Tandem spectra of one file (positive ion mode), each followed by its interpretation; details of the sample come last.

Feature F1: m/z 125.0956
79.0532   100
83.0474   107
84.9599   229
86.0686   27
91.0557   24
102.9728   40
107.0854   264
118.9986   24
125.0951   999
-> Composition C8H13O+; not identified further. This scan alone may not settle the call. tR 0.9 min.

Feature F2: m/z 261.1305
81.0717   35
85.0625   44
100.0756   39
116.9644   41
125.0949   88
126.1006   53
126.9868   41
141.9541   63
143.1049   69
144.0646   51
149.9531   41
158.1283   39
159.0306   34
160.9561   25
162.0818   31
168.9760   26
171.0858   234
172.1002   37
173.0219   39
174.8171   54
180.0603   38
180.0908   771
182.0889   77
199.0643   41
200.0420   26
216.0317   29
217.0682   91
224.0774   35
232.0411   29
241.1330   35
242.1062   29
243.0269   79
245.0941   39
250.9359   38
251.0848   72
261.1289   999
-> Tentative composition C10H22NaO6+. This ion alone may not settle the call. tR 0.9 min.

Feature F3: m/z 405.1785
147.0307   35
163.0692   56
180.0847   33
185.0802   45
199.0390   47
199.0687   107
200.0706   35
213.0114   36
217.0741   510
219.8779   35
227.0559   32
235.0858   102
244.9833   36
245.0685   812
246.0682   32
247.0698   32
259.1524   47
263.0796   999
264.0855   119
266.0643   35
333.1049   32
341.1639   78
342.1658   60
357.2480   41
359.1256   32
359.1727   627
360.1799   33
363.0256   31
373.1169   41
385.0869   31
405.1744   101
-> Tentative composition C24H25N2O4+. This scan alone may not settle the call. tR 1.0 min.
Annotated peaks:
  185.0802 C9H13O4+
  199.0390 C12H7O3+
  217.0741 C12H11NO3+•
  235.0858 C15H11N2O+
  245.0685 C13H11NO4+•
  263.0796 C16H11N2O2+
  341.1639 C23H21N2O+

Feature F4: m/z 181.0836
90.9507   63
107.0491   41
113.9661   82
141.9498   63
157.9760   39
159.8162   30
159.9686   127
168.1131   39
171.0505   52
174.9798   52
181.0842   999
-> Likely inorganic or metal-containing ion. This scan alone may not settle the call. tR 1.1 min.

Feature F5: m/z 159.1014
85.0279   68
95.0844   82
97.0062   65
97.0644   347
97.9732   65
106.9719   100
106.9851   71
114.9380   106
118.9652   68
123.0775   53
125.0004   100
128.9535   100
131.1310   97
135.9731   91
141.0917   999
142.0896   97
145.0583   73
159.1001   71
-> C8H15O3+; most likely C8H14O3 as [M+H]+. No structure assigned. This scan alone may not settle the call. tR 1.1 min.
Annotated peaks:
  85.0279 C4H5O2+
  97.0644 C6H9O+
  141.0917 C8H13O2+
  159.1001 C8H15O3+ (precursor)

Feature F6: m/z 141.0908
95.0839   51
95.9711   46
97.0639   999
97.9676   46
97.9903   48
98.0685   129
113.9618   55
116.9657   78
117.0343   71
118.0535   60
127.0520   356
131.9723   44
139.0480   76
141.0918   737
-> Composition C8H13O2+; not identified further. This scan alone may not settle the call. tR 1.1 min.
Annotated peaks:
  97.0639 C6H9O+
  141.0918 C8H13O2+ (precursor)

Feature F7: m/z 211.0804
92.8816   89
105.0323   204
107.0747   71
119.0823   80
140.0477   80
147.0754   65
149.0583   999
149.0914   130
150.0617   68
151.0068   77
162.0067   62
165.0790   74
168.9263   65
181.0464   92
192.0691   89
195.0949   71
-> By mass alone: 147.0754 C5H11N2O3+. tR 1.2 min.

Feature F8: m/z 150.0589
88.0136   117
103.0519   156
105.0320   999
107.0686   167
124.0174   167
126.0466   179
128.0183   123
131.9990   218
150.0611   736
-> Tentative composition C5H12NO2S+. tR 1.3 min.

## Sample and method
Organism or sample type: Homo sapiens
Acquired on: maXis
Preparation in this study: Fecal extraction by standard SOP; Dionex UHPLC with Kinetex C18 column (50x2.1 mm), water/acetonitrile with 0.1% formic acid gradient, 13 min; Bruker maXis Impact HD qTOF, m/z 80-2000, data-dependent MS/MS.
Sample: material: feces
Study: Danone fermentation study
Accession: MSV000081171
